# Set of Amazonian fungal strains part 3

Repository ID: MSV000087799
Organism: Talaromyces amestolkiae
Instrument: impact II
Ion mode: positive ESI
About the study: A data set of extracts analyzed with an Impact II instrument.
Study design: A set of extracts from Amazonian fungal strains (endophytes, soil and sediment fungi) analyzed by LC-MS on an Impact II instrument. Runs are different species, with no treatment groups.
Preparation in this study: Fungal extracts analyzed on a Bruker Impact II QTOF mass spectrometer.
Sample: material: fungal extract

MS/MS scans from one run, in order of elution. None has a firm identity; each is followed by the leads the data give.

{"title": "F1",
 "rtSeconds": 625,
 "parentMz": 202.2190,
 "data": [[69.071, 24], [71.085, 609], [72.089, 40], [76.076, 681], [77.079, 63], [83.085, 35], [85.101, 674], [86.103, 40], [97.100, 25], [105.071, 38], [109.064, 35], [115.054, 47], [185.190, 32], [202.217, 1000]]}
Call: C12H28NO+; most likely C12H27NO as [M+H]+. No structure assigned.
Assigned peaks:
71.085 C5H11+
76.076 C3H10NO+
83.085 C6H11+
85.101 C6H13+
185.190 C12H25O+
202.217 C12H28NO+ precursor

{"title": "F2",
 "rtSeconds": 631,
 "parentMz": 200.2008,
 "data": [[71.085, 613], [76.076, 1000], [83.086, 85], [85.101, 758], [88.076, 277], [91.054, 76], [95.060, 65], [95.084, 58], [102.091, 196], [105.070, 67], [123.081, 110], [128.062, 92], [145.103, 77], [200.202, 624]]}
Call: C12H26NO+; most likely C12H25NO as [M+H]+. No structure assigned.
Assigned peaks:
71.085 C5H11+
76.076 C3H10NO+
83.086 C6H11+
85.101 C6H13+
88.076 C4H10NO+
102.091 C5H12NO+
200.202 C12H26NO+ precursor

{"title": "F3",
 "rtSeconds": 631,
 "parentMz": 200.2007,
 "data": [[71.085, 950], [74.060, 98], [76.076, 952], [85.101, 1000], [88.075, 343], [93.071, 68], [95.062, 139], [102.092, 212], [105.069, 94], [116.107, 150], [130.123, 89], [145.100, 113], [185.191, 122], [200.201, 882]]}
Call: C12H26NO+; most likely C12H25NO as [M+H]+. No structure assigned.
Assigned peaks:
71.085 C5H11+
74.060 C3H8NO+
76.076 C3H10NO+
85.101 C6H13+
88.075 C4H10NO+
93.071 C7H9+
102.092 C5H12NO+
116.107 C6H14NO+
130.123 C7H16NO+
200.201 C12H26NO+ precursor

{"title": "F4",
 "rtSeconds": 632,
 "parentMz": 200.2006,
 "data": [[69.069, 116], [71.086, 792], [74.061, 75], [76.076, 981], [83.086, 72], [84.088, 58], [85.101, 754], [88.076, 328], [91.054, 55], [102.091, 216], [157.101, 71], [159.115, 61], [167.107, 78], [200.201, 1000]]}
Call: C12H26NO+; most likely C12H25NO as [M+H]+. No structure assigned.
Assigned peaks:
69.069 C5H9+
71.086 C5H11+
74.061 C3H8NO+
76.076 C3H10NO+
83.086 C6H11+
85.101 C6H13+
88.076 C4H10NO+
102.091 C5H12NO+
200.201 C12H26NO+ precursor

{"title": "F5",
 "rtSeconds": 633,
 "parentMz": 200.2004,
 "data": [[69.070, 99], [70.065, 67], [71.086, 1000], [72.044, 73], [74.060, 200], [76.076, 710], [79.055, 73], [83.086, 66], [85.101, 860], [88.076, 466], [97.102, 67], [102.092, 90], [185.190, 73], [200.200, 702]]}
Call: C12H26NO+; most likely C12H25NO as [M+H]+. No structure assigned.
Assigned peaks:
69.070 C5H9+
70.065 C4H8N+
71.086 C5H11+
72.044 C3H6NO+
74.060 C3H8NO+
76.076 C3H10NO+
79.055 C6H7+
83.086 C6H11+
85.101 C6H13+
88.076 C4H10NO+
97.102 C7H13+
102.092 C5H12NO+
200.200 C12H26NO+ precursor

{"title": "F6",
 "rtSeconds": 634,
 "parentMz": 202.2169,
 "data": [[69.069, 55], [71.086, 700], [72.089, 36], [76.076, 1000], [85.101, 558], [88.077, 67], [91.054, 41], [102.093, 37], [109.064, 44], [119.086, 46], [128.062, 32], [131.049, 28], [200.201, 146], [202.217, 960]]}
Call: C12H28NO+; most likely C12H27NO as [M+H]+. No structure assigned.
Assigned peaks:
69.069 C5H9+
71.086 C5H11+
76.076 C3H10NO+
85.101 C6H13+
202.217 C12H28NO+ precursor

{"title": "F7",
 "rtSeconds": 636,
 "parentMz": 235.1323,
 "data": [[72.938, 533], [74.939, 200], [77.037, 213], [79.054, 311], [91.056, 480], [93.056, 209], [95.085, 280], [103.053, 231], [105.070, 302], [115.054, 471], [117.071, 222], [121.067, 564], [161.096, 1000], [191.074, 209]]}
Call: Composition C14H19O3+; not identified further.

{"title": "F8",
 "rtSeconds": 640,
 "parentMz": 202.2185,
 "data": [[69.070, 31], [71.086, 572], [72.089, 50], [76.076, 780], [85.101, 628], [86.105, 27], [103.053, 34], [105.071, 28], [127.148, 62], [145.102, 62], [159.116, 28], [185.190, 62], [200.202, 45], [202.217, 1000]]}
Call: C12H28NO+; most likely C12H27NO as [M+H]+. No structure assigned.
Assigned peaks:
71.086 C5H11+
76.076 C3H10NO+
85.101 C6H13+
127.148 C9H19+
185.190 C12H25O+
202.217 C12H28NO+ precursor

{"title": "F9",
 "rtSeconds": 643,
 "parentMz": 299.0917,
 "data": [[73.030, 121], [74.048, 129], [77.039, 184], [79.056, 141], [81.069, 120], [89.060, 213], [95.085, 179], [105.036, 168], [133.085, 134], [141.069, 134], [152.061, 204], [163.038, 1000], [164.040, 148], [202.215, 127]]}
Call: Ion formula probably C17H15O5+.

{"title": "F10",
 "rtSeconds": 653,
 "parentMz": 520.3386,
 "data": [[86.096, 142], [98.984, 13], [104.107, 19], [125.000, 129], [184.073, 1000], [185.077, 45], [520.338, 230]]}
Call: Probably LPC 18:2, C26H50NO7P, as [M+H]+.
Assigned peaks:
86.096 C5H12N+
125.000 C2H6O4P+
184.073 C5H15NO4P+
520.338 C26H51NO7P+ precursor

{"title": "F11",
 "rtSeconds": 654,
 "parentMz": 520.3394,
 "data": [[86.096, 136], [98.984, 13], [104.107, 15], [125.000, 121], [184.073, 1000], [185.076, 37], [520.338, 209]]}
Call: Probably LPC 18:2, C26H50NO7P, as [M+H]+.
Assigned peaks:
86.096 C5H12N+
125.000 C2H6O4P+
184.073 C5H15NO4P+
520.338 C26H51NO7P+ precursor

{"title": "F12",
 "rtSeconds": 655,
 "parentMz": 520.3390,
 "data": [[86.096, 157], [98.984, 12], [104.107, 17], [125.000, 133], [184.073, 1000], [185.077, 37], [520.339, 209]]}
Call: Probably LPC 18:2, C26H50NO7P, as [M+H]+.
Assigned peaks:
86.096 C5H12N+
125.000 C2H6O4P+
184.073 C5H15NO4P+
520.339 C26H51NO7P+ precursor

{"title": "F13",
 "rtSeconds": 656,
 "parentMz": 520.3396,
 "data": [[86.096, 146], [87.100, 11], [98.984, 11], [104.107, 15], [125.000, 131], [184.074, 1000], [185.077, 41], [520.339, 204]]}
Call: Probably LPC 18:2, C26H50NO7P, as [M+H]+.
Assigned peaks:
86.096 C5H12N+
125.000 C2H6O4P+
184.074 C5H15NO4P+
520.339 C26H51NO7P+ precursor

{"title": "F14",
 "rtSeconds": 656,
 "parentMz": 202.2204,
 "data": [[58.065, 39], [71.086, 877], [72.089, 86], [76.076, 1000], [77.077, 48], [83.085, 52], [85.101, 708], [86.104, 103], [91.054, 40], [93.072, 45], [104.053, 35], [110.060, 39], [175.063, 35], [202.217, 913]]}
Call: No confident formula. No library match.

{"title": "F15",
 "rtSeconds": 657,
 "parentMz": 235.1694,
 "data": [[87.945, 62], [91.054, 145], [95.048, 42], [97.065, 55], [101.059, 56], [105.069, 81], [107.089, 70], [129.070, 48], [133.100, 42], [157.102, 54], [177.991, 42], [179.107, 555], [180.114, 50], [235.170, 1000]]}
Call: C15H23O2+; most likely C15H22O2 as [M+H]+. No structure assigned.
Assigned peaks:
91.054 C7H7+
97.065 C6H9O+
101.059 C5H9O2+
129.070 C10H9+
157.102 C12H13+
179.107 C11H15O2+
235.170 C15H23O2+ precursor

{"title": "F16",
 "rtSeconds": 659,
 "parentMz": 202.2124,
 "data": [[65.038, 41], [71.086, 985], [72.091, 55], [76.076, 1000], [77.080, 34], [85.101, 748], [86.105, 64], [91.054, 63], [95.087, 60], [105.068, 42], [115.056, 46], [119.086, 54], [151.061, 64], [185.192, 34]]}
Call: No confident formula. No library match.

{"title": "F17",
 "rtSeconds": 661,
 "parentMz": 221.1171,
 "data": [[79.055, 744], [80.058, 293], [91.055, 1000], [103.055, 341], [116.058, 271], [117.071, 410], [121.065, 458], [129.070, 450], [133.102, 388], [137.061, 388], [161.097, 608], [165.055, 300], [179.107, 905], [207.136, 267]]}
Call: Precursor loses C2H2O to 179.107, C4H8 to 165.055, C2H4O2 to 161.097. Low-mass fragments fit 129.070 C10H9+, 121.065 C8H9O+, 91.055 C7H7+. Often a marker: 91.055 (benzyl or tropylium); isomers are possible. No confident formula. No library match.

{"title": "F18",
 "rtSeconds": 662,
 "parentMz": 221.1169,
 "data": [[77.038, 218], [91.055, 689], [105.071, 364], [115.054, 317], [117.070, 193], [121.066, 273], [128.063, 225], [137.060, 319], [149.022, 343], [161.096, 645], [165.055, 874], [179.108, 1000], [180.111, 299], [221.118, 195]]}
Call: C13H17O3+; most likely C13H16O3 as [M+H]+. No structure assigned.
Assigned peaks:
77.038 C6H5+
91.055 C7H7+
105.071 C8H9+
115.054 C9H7+
117.070 C9H9+
137.060 C8H9O2+
149.022 C8H5O3+
161.096 C11H13O+
165.055 C9H9O3+
179.108 C11H15O2+
221.118 C13H17O3+ precursor

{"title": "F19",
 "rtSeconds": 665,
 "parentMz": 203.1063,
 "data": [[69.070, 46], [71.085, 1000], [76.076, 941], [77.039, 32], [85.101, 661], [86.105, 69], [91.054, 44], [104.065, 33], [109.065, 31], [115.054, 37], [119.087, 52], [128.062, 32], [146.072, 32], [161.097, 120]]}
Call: Composition C13H15O2+; not identified further. Another ion of the same compound would help confirm this.

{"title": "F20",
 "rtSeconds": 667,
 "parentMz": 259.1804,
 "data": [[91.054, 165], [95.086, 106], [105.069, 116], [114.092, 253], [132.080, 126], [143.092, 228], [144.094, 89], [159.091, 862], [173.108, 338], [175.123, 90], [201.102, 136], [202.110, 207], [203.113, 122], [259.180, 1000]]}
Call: Ion formula probably C16H23N2O+.
Assigned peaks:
91.054 C7H7+
95.086 C7H11+
105.069 C8H9+
114.092 C6H12NO+
132.080 C9H10N+
159.091 C10H11N2+
173.108 C11H13N2+
175.123 C11H15N2+
201.102 C12H13N2O+
202.110 C12H14N2O+•
259.180 C16H23N2O+ precursor

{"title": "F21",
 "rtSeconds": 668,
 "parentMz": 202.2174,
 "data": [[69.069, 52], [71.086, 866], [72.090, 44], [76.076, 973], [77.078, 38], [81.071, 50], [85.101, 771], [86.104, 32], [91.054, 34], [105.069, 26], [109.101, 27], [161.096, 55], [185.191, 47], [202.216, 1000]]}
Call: C12H28NO+; most likely C12H27NO as [M+H]+. No structure assigned.
Assigned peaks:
69.069 C5H9+
71.086 C5H11+
76.076 C3H10NO+
85.101 C6H13+
185.191 C12H25O+
202.216 C12H28NO+ precursor

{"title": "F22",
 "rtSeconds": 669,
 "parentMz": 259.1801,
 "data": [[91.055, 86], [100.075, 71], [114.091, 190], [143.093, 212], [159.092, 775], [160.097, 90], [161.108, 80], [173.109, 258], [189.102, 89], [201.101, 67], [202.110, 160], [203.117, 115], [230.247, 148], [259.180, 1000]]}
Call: Ion formula probably C16H23N2O+.
Assigned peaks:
91.055 C7H7+
100.075 C5H10NO+
114.091 C6H12NO+
159.092 C10H11N2+
161.108 C10H13N2+
189.102 C11H13N2O+
202.110 C12H14N2O+•
203.117 C12H15N2O+
259.180 C16H23N2O+ precursor

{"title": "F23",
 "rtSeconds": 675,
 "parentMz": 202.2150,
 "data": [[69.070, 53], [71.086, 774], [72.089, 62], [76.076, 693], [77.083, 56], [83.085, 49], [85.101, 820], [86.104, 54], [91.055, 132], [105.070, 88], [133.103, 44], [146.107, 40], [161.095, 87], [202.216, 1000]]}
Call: C12H28NO+; most likely C12H27NO as [M+H]+. No structure assigned.
Assigned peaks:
69.070 C5H9+
71.086 C5H11+
76.076 C3H10NO+
83.085 C6H11+
85.101 C6H13+
202.216 C12H28NO+ precursor

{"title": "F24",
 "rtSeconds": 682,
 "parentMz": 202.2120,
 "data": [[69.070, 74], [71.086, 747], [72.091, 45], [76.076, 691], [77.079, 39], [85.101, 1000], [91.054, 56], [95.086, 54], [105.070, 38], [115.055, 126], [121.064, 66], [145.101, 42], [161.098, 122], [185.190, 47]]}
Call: No confident formula. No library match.

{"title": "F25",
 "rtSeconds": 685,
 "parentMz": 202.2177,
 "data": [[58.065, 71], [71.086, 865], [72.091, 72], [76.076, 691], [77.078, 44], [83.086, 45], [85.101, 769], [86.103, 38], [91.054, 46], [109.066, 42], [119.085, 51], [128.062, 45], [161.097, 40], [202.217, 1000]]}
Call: C12H28NO+; most likely C12H27NO as [M+H]+. No structure assigned.
Assigned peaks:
58.065 C3H8N+
71.086 C5H11+
76.076 C3H10NO+
83.086 C6H11+
85.101 C6H13+
202.217 C12H28NO+ precursor

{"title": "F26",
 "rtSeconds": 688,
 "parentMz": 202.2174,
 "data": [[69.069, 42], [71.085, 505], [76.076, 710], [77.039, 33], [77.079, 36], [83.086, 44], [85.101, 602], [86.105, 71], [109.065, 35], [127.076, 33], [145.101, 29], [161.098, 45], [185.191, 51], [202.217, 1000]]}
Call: C12H28NO+; most likely C12H27NO as [M+H]+. No structure assigned.
Assigned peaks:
69.069 C5H9+
71.085 C5H11+
76.076 C3H10NO+
83.086 C6H11+
85.101 C6H13+
185.191 C12H25O+
202.217 C12H28NO+ precursor

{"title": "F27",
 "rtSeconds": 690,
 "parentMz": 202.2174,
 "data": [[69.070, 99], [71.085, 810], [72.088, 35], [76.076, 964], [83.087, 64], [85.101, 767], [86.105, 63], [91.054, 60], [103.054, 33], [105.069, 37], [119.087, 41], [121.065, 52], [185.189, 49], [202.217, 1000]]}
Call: C12H28NO+; most likely C12H27NO as [M+H]+. No structure assigned.
Assigned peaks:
69.070 C5H9+
71.085 C5H11+
76.076 C3H10NO+
85.101 C6H13+
185.189 C12H25O+
202.217 C12H28NO+ precursor

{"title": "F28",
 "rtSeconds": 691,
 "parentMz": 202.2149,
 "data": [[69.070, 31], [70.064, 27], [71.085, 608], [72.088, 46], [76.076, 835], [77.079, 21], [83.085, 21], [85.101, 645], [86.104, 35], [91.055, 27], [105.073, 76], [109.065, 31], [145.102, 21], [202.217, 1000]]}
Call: C12H28NO+; most likely C12H27NO as [M+H]+. No structure assigned.
Assigned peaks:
71.085 C5H11+
76.076 C3H10NO+
85.101 C6H13+
202.217 C12H28NO+ precursor

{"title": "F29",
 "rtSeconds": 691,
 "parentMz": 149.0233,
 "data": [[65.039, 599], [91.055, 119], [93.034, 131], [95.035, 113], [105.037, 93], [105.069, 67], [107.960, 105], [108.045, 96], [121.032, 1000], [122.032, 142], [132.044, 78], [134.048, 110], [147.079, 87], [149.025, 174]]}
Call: Composition C8H5O3+; not identified further.
